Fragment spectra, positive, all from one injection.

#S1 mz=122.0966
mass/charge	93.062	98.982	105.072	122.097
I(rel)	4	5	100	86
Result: Ion formula probably C8H12N+. Estimated probability 0.68. Observed at 0.9 min.
Peak assignments: 122.097: C8H12N+ precursor; 105.072: C8H9+ loss of NH3

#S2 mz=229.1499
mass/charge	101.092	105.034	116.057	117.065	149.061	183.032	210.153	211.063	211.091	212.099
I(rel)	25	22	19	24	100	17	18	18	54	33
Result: Not annotated. Observed at 1.7 min.

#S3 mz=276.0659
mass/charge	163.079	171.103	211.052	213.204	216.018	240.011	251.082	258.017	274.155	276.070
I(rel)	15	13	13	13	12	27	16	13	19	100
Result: Unassigned. Observed at 1.8 min.

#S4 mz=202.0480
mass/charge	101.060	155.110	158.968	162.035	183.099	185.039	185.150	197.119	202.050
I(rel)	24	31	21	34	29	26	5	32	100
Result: Ion formula probably C9H9NNaO3+. This ion alone may not settle the call. Observed at 1.8 min.

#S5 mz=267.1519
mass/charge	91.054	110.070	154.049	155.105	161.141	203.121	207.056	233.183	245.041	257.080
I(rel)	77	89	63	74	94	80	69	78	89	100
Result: Small ions: 161.141 C6H17N4O+. Observed at 1.9 min.

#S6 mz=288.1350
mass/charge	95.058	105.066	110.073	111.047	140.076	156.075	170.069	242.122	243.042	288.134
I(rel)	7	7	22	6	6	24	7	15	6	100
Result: Ion formula probably C15H18N3O3+. Observed at 2.0 min.

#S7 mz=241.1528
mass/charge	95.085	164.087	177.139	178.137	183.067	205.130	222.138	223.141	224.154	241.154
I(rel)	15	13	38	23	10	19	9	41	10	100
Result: Ion formula probably C12H21N2O3+. This scan alone may not settle the call. Observed at 2.1 min.

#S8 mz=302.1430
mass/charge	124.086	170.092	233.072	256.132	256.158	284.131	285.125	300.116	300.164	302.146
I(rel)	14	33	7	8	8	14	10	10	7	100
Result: Mass differences fit H2O to 284.131. Observed at 2.2 min.

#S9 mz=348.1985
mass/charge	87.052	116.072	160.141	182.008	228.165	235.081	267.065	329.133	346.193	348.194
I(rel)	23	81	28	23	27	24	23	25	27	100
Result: Small ions: 116.072 C5H10NO2+. Observed at 2.3 min.

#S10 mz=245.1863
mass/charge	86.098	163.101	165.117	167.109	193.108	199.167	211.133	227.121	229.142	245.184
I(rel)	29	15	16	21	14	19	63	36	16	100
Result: Ion formula probably C12H25N2O3+. This scan alone may not settle the call. Observed at 2.4 min.

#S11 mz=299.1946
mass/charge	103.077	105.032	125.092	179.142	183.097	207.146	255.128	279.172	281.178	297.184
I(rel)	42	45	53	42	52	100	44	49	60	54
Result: Small ions: 103.077 C5H11O2+. Observed at 2.4 min.

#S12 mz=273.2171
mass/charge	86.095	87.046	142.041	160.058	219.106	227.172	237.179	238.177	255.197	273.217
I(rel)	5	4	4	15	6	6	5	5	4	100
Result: Small ions: 86.095 C5H12N+. Observed at 2.4 min.

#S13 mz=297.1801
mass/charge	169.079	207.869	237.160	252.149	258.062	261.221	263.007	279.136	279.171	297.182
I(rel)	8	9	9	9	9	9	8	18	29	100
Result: Ion formula probably C15H25N2O4+. The call may need more than this one scan. Observed at 2.8 min.

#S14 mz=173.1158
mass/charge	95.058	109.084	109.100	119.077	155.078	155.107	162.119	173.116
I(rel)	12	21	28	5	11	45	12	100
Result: Ion C9H17O3+, likely [M+H]+ of C9H16O3; structure open. This scan alone may not settle the call. Estimated probability 0.81. Observed at 2.8 min.
Peak assignments: 173.116: C9H17O3+ precursor; 155.107: C9H15O2+ loss of H2O; 109.100: C8H13+ loss of CH2O2 + H2O

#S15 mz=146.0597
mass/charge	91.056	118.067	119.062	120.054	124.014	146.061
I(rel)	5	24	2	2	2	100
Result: Candidate ion formulas, none certain: C9H8NO+ (43% of fragment height). Observed at 2.9 min.

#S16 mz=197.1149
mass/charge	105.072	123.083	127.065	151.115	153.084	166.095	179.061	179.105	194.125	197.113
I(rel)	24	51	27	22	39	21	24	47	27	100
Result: Mass differences fit H2O to 179.105. Observed at 3.0 min.

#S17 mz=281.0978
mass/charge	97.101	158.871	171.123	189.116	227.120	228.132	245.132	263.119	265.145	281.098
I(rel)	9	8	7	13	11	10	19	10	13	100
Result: Small ions: 97.101 C7H13+. Observed at 3.1 min.

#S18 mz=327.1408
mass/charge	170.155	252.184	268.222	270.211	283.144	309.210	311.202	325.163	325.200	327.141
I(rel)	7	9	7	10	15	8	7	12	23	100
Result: No annotation. Observed at 3.2 min.

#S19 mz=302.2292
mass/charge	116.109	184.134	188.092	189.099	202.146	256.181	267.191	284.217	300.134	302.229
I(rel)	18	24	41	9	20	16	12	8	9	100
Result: Candidate ion formulas, none certain: C16H32NO4+ (37% of fragment height). Mass differences fit H2O + NH3 to 267.191. Observed at 3.3 min.

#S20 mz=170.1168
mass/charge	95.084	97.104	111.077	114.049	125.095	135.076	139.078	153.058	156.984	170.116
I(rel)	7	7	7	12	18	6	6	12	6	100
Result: The ion is C9H16NO2+. Observed at 3.5 min.

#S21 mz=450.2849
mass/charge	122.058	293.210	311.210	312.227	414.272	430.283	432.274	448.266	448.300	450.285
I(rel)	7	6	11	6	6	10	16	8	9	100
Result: Mass differences fit H2O to 432.274, HF to 430.283. Observed at 3.6 min.

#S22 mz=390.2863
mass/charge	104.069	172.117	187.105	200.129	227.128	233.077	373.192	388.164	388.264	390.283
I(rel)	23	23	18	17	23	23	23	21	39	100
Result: Small ions: 104.069 C4H10NO2+. Observed at 3.6 min.

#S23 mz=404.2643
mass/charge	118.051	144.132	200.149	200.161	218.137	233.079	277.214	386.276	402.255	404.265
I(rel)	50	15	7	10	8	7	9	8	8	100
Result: Unknown. Observed at 3.7 min.

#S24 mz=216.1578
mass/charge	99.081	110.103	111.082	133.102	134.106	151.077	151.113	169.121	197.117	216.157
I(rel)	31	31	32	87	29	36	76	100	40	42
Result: Ion formula probably C11H22NO3+. Observed at 3.8 min.

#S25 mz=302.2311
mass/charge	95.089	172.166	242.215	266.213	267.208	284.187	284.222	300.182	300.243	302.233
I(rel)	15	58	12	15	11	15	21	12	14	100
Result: Ion formula probably C16H32NO4+. Observed at 3.8 min.

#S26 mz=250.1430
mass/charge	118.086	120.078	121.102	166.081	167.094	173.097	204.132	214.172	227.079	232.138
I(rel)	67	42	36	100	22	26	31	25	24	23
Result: The ion is C14H20NO3+. This scan alone may not settle the call. Observed at 3.8 min.

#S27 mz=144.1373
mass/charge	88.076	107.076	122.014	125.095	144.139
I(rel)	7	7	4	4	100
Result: Ion C8H18NO+, likely [M+H]+ of C8H17NO; structure open. Observed at 3.8 min.

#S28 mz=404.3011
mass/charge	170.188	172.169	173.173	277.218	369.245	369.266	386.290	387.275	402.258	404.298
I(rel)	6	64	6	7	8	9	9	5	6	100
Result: Candidate ion formulas, none certain: C21H42NO6+ (52% of fragment height). If C21H42NO6+: main product ions: 387.275 C21H39O6+, 386.290 C21H40NO5+, 369.266 C21H37O5+, 277.218 C18H29O2+, 172.169 C10H22NO+. Mass differences fit H2O to 386.290, H2O + NH3 to 369.266. Observed at 3.9 min.

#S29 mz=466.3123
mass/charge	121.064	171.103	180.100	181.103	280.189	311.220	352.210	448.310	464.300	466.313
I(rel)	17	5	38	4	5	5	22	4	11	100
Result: Candidate ion formulas, none certain: C26H44NO6+ (91% of fragment height). Observed at 4.1 min.

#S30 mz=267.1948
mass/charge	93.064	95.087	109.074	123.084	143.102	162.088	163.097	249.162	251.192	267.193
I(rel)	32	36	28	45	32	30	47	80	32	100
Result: Small ions: 95.087 C7H11+. Observed at 4.4 min.

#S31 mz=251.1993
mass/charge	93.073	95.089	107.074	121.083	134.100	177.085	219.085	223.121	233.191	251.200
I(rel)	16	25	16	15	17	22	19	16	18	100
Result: The ion is C16H27O2+. This scan alone may not settle the call. Some main peaks are unassigned, so the spectrum may be mixed. Observed at 4.5 min.

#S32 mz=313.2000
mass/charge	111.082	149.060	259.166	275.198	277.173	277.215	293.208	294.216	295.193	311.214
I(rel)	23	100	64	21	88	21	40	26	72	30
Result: Ion formula probably C17H29O5+. This scan alone may not settle the call. Observed at 4.5 min.

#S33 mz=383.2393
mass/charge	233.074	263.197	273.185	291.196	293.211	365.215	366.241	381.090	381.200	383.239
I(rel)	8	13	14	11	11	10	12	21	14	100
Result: Ion formula probably C21H35O6+. This ion alone may not settle the call. Observed at 4.5 min.

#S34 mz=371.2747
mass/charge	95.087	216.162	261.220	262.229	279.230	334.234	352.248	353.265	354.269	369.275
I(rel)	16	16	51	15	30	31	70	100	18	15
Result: Mass differences fit H2O to 353.265. Small ions: 95.087 C7H11+. Observed at 4.5 min.

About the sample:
Sample origin: Homo sapiens
Acquired on: maXis
Run details: method: reverse phase C18, positive ESI, maXis II; extract: 80% methanol; treatment: decomposition of donor body outdoors; clinical group: deceased; material: skin swab
Project: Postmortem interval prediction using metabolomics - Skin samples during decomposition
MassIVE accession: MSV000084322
